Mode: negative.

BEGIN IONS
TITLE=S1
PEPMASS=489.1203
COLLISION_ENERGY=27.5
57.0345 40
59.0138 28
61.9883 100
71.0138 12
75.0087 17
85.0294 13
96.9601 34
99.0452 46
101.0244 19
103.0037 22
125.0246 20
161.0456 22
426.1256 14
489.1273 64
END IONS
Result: Fragments with one fitting formula: 125.0246 C6H5O3-, 103.0037 C3H3O4-, 101.0244 C4H5O3-, 99.0452 C5H7O2-, 85.0294 C4H5O2-, 75.0087 C2H3O3-, 71.0138 C3H3O2-, 59.0138 C2H3O2-, 57.0345 C3H5O-. Formula: undetermined. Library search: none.

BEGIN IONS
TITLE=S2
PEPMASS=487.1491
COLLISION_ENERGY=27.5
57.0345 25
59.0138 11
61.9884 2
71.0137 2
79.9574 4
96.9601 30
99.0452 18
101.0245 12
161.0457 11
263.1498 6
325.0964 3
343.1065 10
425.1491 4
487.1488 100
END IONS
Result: Ion formula probably C18H31O13S-. (p = 0.83).
Peaks:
- 487.1488 = C18H31O13S- (precursor)
- 425.1491 = C17H29O10S- loss of CH2O3
- 343.1065 = C12H23O9S-
- 325.0964 = C12H21O8S-
- 263.1498 = C12H23O6-
- 161.0457 = C6H9O5-
- 101.0245 = C4H5O3-
- 99.0452 = C5H7O2-
- 96.9601 = HO4S-
- 71.0137 = C3H3O2-
- 59.0138 = C2H3O2-
- 57.0345 = C3H5O-

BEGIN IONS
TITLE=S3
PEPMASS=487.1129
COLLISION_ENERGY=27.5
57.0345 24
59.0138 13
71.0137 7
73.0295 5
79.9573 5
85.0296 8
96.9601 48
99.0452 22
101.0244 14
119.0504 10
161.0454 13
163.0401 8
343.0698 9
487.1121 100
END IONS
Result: Ion formula probably C17H27O14S-. (p = 0.68).
Peaks:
- 487.1121 = C17H27O14S- (precursor)
- 163.0401 = C9H7O3-
- 161.0454 = C6H9O5-
- 119.0504 = C8H7O-
- 101.0244 = C4H5O3-
- 99.0452 = C5H7O2-
- 96.9601 = HO4S-
- 85.0296 = C4H5O2-
- 73.0295 = C3H5O2-
- 71.0137 = C3H3O2-
- 59.0138 = C2H3O2-
- 57.0345 = C3H5O-

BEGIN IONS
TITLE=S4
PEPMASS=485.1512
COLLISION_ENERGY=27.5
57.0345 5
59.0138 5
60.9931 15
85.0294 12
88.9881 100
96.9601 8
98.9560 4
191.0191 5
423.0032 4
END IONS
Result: Ion formula probably C18H29O15-. (p = 0.66).
Peaks:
- 88.9881 = C2HO4-
- 85.0294 = C4H5O2-
- 60.9931 = CHO3-
- 59.0138 = C2H3O2-
- 57.0345 = C3H5O-

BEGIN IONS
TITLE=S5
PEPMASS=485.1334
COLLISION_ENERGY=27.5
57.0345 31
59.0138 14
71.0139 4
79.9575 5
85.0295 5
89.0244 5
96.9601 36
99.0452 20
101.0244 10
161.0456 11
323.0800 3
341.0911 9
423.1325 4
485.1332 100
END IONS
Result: Ion formula probably C18H29O13S-. (p = 0.80).
Peaks:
- 485.1332 = C18H29O13S- (precursor)
- 341.0911 = C12H21O9S-
- 161.0456 = C6H9O5-
- 101.0244 = C4H5O3-
- 99.0452 = C5H7O2-
- 96.9601 = HO4S-
- 89.0244 = C3H5O3-
- 85.0295 = C4H5O2-
- 71.0139 = C3H3O2-
- 59.0138 = C2H3O2-
- 57.0345 = C3H5O-

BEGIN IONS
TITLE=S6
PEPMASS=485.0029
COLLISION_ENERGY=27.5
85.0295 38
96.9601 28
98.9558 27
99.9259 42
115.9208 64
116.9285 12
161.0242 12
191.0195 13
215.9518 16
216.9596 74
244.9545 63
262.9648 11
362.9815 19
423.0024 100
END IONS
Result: Reads as inorganic or metal-containing ion. (p = 0.65).

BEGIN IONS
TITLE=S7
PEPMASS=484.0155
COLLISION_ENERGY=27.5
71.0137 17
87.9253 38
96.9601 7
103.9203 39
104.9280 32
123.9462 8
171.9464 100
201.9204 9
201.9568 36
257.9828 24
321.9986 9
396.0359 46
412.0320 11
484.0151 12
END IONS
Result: Reads as inorganic or metal-containing ion. (p = 0.80).

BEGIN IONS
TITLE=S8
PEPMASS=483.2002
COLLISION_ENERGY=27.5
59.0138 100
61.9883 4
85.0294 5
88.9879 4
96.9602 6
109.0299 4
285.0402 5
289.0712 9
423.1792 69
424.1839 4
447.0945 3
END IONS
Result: Losses from the precursor: C2H4O2 to 423.1792. Fragments with one fitting formula: 85.0294 C4H5O2-, 59.0138 C2H3O2-. Formula: undetermined. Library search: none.

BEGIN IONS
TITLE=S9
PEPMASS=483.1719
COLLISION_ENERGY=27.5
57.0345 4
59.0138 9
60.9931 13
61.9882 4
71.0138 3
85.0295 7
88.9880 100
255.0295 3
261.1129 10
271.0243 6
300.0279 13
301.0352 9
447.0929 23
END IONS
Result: Ion formula probably C19H31O14-. (p = 0.88).
Peaks:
- 88.9880 = C2HO4-
- 85.0295 = C4H5O2-
- 60.9931 = CHO3-
- 59.0138 = C2H3O2-

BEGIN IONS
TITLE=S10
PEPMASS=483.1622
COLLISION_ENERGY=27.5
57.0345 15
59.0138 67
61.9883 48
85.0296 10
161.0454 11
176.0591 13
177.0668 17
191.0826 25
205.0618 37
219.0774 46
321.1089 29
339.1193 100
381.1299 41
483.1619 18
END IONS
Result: Losses from the precursor: C6H10O5 to 321.1089. Fragments with one fitting formula: 85.0296 C4H5O2-, 59.0138 C2H3O2-, 57.0345 C3H5O-. Candidate ion formulas, none certain: C22H31N2O6S2- (score 0.14, explains 96%). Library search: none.

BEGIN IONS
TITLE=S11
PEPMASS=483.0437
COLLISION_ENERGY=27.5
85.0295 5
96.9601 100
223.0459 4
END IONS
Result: Candidate ion formulas, none certain: C16H19O15S- (score 0.11, explains 95%). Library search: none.

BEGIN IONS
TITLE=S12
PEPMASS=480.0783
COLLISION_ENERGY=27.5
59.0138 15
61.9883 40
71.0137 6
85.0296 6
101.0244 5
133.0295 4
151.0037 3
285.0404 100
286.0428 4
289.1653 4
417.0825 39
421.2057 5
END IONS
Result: Fragments with one fitting formula: 85.0296 C4H5O2-, 71.0137 C3H3O2-, 59.0138 C2H3O2-. Formula: undetermined. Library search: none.

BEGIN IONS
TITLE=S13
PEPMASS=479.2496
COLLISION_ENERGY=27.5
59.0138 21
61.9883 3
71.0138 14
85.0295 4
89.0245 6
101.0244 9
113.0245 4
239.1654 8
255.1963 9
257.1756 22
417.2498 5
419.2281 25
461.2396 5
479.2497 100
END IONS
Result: Ion formula C22H39O11-; adduct and structure open. (p = 1.00).
Peaks:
- 479.2497 = C22H39O11- (precursor)
- 461.2396 = C22H37O10- loss of H2O
- 417.2498 = C21H37O8- loss of CH2O3
- 257.1756 = C14H25O4-
- 255.1963 = C15H27O3-
- 239.1654 = C14H23O3-
- 113.0245 = C5H5O3-
- 101.0244 = C4H5O3-
- 89.0245 = C3H5O3-
- 85.0295 = C4H5O2-
- 71.0138 = C3H3O2-
- 59.0138 = C2H3O2-

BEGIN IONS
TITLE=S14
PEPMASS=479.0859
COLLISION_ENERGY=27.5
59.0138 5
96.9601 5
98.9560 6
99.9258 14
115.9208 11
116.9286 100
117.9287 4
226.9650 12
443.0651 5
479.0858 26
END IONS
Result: Reads as inorganic or metal-containing ion. (p = 0.65).

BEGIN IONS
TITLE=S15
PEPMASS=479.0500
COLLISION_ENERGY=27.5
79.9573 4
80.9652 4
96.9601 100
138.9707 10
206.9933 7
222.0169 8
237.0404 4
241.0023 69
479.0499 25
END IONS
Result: C17H19O14S-; most likely C17H20O14S as [M-H]-. No structure assigned. (p = 0.79).
Peaks:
- 479.0499 = C17H19O14S- (precursor)
- 241.0023 = C6H9O8S-
- 237.0404 = C11H9O6-
- 138.9707 = C2H3O5S-
- 96.9601 = HO4S-

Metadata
Species named by the depositors: Begonia cucullata
Mass spectrometer: Q Exactive
Study: Reference metabolome of Begonia cucullata, several tissues, redundant spectra removed
